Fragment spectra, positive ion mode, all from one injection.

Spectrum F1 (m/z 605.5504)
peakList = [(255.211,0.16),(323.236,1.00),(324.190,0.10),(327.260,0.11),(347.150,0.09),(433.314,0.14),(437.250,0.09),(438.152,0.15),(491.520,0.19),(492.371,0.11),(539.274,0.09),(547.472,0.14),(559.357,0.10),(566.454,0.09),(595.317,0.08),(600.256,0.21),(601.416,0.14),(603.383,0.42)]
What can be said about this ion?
Ion formula probably C39H73O4+. tR 16.7 min.

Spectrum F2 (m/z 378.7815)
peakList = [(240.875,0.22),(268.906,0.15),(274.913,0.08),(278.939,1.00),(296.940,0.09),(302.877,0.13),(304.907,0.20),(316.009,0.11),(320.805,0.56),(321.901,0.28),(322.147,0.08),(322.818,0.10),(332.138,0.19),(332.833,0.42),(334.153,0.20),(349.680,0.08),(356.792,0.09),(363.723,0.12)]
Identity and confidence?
Likely inorganic or metal-containing ion. (p = 0.65). tR 18.6 min.

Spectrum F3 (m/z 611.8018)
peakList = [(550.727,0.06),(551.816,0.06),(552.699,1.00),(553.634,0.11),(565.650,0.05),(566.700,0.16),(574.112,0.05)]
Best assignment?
Likely inorganic or metal-containing ion. (p = 0.65). tR 18.7 min.

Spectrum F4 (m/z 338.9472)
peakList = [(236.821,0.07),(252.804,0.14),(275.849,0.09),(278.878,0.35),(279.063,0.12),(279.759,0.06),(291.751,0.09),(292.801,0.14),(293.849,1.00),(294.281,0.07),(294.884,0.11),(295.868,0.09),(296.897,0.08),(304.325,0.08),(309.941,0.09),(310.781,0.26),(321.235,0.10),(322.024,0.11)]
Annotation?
Likely inorganic or metal-containing ion. (p = 0.65). tR 18.9 min.

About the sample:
Organism or sample type: Fungi
Mass spectrometer: amaZon X
Preparation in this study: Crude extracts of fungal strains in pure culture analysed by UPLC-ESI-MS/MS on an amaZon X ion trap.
This injection: material: crude extract of pure fungal culture; method: UPLC-ESI-MS/MS, amaZon X; setting: root endosphere isolate
Study: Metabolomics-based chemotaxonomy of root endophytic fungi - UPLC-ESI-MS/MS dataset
Keywords: Endophytes, Fungi
